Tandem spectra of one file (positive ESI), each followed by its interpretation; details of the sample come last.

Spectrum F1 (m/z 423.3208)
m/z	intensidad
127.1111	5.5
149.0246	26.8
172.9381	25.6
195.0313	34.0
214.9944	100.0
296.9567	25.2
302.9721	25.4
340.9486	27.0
Composition C27H44NaO2+; not identified further. This ion alone may not settle the call. Some main peaks are unassigned, so the spectrum may be mixed. Retention time: 3.5 min.

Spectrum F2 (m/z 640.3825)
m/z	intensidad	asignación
145.0620	11.9
199.1152	26.9
218.1547	9.2	C14H20NO+
416.2586	45.3	C28H34NO2+
418.2712	21.8	C25H38O5+•
434.2604	28.3
436.2787	32.2
448.2851	22.5	C29H38NO3+
478.2558	69.9	C26H38O8+•
496.2621	29.0
496.2815	9.8
497.2720	22.9
498.2813	89.7
498.3291	9.8
510.2965	20.7	C31H42O6+•
528.2945	100.0	C30H42NO7+
578.1732	10.6
640.3869	40.9	C37H54NO8+ (precursor)
Tentatively Moxidectin, CON=C1CC2(CC3CC(CC=C(C)CC(C)C=CC=C4COC5C(O)C(C)=CC(C(=O)O3)C45O)O2)OC(C(C)=CC(C)C)C1C (C37H53NO8, [M+H]+). Class: Macrolides and analogues. Estimated probability 0.58. Retention time: 2.8 min.
Chance of each structure for C37H53NO8 [M+H]+: Moxidectin, CON=C1CC2(CC3CC(CC=C(C)CC(C)C=CC=C4COC5C(O)C(C)=CC(C(=O)O3)C45O)O2)OC(C(C)=CC(C)C)C1C, p=0.58; CON=C1CC2(CC3CC(CC=C(C)CC(C)C=CC=C4COC5C(O)C(C)C=C(C(=O)O3)C45O)O2)OC(C(C)=CC(C)C)C1C, p=0.08; CC1=CCC2CC(CC3(CC(=NCO)C(C)C(C(C)=CC(C)C)O3)O2)OC(=O)C2C=C(C)C(O)C3OCC(=CC=CC(C)C1)C23O, p=0.08; none of these, p=0.26

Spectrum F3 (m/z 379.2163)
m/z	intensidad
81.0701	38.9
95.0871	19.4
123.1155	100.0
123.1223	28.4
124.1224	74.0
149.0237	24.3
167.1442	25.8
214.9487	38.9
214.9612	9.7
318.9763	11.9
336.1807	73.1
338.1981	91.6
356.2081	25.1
Fragments with one fitting formula: 167.1442 C11H19O+, 81.0701 C6H9+. No formula scored well. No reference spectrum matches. Retention time: 3.2 min.

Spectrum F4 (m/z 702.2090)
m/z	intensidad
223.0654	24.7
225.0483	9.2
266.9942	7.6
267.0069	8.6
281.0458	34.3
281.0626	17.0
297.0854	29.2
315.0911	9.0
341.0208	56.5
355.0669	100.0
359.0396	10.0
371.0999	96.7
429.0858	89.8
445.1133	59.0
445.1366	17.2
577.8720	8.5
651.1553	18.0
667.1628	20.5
Likely siloxane background ion. Estimated probability 0.95. Retention time: 4.8 min.

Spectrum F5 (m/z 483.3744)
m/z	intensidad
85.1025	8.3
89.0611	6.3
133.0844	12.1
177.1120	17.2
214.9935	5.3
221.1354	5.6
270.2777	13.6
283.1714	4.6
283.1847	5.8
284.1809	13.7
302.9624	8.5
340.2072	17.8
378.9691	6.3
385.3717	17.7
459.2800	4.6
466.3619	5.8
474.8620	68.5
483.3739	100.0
Fragments with one fitting formula: 89.0611 C4H9O2+, 85.1025 C6H13+. No formula scored well. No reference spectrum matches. Retention time: 3.9 min.

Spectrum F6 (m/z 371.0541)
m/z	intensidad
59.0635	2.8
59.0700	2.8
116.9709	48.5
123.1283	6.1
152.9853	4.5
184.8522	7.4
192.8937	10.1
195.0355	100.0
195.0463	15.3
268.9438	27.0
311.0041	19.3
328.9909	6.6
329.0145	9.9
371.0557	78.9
Likely metal adduct ion. A better scan would help confirm this. Estimated probability 0.71. Retention time: 2.9 min.

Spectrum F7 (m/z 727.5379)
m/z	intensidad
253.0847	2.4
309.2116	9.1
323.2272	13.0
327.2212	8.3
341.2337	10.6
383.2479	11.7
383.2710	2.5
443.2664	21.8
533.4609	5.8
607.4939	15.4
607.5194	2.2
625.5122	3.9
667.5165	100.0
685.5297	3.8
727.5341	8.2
Ranked ion formulas (unconfirmed): C38H81O8P2+ 0.09. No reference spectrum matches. Retention time: 3.3 min.

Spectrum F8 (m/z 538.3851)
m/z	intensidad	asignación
104.1089	5.8
116.9646	0.5
124.9967	1.7
163.0180	1.3
184.0754	26.2	C12H10NO+
223.0583	0.7
359.3127	0.9
505.0927	0.6
520.3638	3.8
520.3774	5.1	C27H55NO6P+ (H2O lost)
536.6548	1.7
538.3845	100.0	C27H57NO7P+ (precursor)
Likely the lipid LPC 19:0 (C27H56NO7P, [M+H]+). Estimated probability 0.81. Retention time: 2.7 min.

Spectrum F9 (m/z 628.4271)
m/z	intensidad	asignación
104.1085	2.0
146.9789	1.2
207.0324	0.9
223.0620	2.8
267.0027	1.1
281.0497	3.2
285.0122	1.3
341.0140	0.9
355.0678	11.4
359.0327	1.1
371.1010	10.1
423.3761	1.8
429.0896	2.3
439.3357	1.1
445.1218	2.3
453.3569	1.6
569.3550	34.0	C29H55NaO7P+ (C3H9N lost)
628.4274	100.0	C32H64NNaO7P+ (precursor)
Likely formula C32H64NO7P ([M+Na]+, ion C32H64NNaO7P+). Estimated probability 0.89. Retention time: 4.3 min.

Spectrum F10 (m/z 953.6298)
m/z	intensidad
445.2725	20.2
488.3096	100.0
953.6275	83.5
Ion formula probably C46H96N2NaO12P2+. This ion alone may not settle the call. Estimated probability 0.78. Retention time: 3.0 min.

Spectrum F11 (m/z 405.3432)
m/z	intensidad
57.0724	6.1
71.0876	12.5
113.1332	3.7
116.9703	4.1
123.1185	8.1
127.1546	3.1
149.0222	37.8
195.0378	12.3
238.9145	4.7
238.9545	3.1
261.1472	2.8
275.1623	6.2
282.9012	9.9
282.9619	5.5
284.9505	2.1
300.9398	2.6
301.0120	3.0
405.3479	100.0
Fragments with one fitting formula: 113.1332 C8H17+. No formula scored well. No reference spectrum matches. Retention time: 4.4 min.

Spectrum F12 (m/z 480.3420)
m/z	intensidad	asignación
127.0754	3.8	C7H11O2+
155.0125	3.4
195.0326	2.8
223.0652	4.2
281.0538	4.0
286.3048	4.0
294.3177	4.0	C20H40N+
297.0891	8.7
308.3327	33.7	C21H42N+
326.3423	17.5	C21H44NO+
339.2825	11.4
339.2956	10.9
371.0964	4.1
420.0253	2.8
439.3203	2.8	C22H48O6P+ (C2H3N lost)
462.3298	4.3
463.1262	3.7
480.3428	100.0	C24H51NO6P+ (precursor)
A weak lead: LPC O-16:1, C24H50NO6P, [M+H]+. Estimated probability 0.62. Retention time: 3.4 min.

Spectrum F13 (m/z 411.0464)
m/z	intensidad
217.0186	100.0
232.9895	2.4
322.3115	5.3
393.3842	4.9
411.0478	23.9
Ranked ion formulas (unconfirmed): C16H15N2O9S+ 0.13. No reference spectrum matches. Retention time: 4.4 min.

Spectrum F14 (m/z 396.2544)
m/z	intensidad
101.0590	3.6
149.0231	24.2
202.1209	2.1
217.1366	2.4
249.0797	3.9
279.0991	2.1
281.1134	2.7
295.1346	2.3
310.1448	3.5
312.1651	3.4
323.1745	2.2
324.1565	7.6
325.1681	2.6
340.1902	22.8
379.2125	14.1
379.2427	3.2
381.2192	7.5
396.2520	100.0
Ranked ion formulas (unconfirmed): C25H34NO3+ 0.15. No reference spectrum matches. Retention time: 2.8 min.

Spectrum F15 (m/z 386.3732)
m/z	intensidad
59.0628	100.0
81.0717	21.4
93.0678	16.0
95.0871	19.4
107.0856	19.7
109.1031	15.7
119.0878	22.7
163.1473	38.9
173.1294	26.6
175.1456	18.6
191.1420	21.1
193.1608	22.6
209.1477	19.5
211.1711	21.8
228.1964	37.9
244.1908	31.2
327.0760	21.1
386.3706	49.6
Fragments with one fitting formula: 107.0856 C8H11+. No formula scored well. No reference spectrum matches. Retention time: 3.3 min.

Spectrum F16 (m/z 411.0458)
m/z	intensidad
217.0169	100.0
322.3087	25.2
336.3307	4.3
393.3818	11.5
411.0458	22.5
Ranked ion formulas (unconfirmed): C16H15N2O9S+ 0.13. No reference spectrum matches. Retention time: 3.3 min.

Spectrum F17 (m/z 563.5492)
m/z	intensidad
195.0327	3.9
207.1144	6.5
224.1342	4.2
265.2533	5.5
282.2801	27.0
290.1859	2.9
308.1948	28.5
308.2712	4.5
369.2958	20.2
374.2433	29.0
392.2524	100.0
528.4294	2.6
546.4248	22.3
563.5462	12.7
Composition C36H71N2O2+; not identified further. A better scan would help confirm this. Some main peaks are unassigned, so the spectrum may be mixed. Retention time: 2.8 min.

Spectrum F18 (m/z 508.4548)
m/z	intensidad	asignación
89.0616	6.3
133.0865	11.6
171.1559	3.2
177.1124	8.1
239.1488	9.1	C10H23O6+
314.2839	4.1
341.3537	4.0
385.3768	6.5
435.3885	3.1
491.3340	2.2
491.4310	100.0	C28H59O6+ (NH3 lost)
508.4539	74.6	C28H62NO6+ (precursor)
Tentatively 2-[2-[2-[2-(2-octadecoxyethoxy)ethoxy]ethoxy]ethoxy]ethanol, CCCCCCCCCCCCCCCCCCOCCOCCOCCOCCOCCO or a related isomer (C28H58O6, [M+NH4]+). Estimated probability 0.52. Retention time: 4.6 min.
Chance of each structure for C28H58O6 [M+NH4]+: 2-[2-[2-[2-(2-octadecoxyethoxy)ethoxy]ethoxy]ethoxy]ethanol, CCCCCCCCCCCCCCCCCCOCCOCCOCCOCCOCCO, p=0.52; CC(C)CCCCCCCCCCCCCCCOCCOCCOCCOCCOCCO, p=0.03; none of these, p=0.45

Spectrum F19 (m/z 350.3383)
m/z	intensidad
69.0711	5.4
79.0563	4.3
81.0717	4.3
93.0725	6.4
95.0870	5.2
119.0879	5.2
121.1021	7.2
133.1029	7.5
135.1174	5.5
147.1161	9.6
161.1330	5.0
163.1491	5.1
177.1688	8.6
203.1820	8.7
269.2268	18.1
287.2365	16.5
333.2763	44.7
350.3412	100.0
Fragments with one fitting formula: 135.1174 C10H15+, 121.1021 C9H13+, 69.0711 C5H9+. No formula scored well. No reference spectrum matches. Retention time: 4.5 min.

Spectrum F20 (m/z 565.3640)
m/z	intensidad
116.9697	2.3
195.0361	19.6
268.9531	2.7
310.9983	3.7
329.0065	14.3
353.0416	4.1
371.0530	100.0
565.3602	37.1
Composition C29H54N2NaO5S+; not identified further. This ion alone may not settle the call. Some main peaks are unassigned, so the spectrum may be mixed. Retention time: 3.4 min.

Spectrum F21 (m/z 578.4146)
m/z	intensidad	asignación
184.0733	47.5	C5H15NO4P+
195.0305	2.9
232.9858	3.5
250.9906	1.5
375.7109	1.5
384.3949	9.0
435.2925	1.6
518.1724	1.4
518.2612	22.2
536.2377	1.3
536.2689	4.9
537.2127	1.8
560.4149	6.2
561.3432	1.4
578.4184	100.0	C30H61NO7P+ (precursor)
A weak lead: PC O-22:1, C30H60NO7P, [M+H]+. Estimated probability 0.66. Retention time: 3.2 min.

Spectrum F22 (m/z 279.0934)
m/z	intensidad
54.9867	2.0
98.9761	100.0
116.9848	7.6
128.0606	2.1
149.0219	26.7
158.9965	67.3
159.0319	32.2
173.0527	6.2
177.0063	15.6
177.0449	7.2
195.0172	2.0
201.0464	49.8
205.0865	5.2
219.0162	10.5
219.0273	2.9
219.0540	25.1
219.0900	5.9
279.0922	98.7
Composition C18H16OP+; not identified further. Some main peaks are unassigned, so the spectrum may be mixed. Retention time: 2.7 min.

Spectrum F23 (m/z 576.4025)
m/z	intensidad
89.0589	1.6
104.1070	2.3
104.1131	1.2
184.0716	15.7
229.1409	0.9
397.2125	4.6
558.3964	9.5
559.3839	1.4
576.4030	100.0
Precursor loses H2O to 558.3964. Fragments with one fitting formula: 104.1070 C5H14NO+, 89.0589 C4H9O2+. No formula scored well. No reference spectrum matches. Retention time: 2.8 min.

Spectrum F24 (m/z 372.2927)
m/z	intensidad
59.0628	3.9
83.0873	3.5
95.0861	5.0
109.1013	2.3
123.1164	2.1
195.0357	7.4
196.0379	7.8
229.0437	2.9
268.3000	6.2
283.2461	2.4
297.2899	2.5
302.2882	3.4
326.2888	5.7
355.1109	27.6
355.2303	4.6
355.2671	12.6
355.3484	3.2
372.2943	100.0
Precursor loses NH3 to 355.2671, CH2O2 to 326.2888. Fragments with one fitting formula: 109.1013 C8H13+, 95.0861 C7H11+. No formula scored well. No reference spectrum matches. Retention time: 2.8 min.

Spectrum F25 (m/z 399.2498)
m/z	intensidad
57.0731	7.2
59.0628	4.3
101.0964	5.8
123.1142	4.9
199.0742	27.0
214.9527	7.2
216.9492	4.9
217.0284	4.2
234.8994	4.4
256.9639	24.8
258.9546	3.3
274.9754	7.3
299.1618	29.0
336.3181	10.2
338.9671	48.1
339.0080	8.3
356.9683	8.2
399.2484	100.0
Composition C18H40O7P+; not identified further. Retention time: 3.2 min.

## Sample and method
Source: Mus musculus
Method: positive ion mode
Material: Sciatic Nerve
Health: control
Genotype: db/m control
Title: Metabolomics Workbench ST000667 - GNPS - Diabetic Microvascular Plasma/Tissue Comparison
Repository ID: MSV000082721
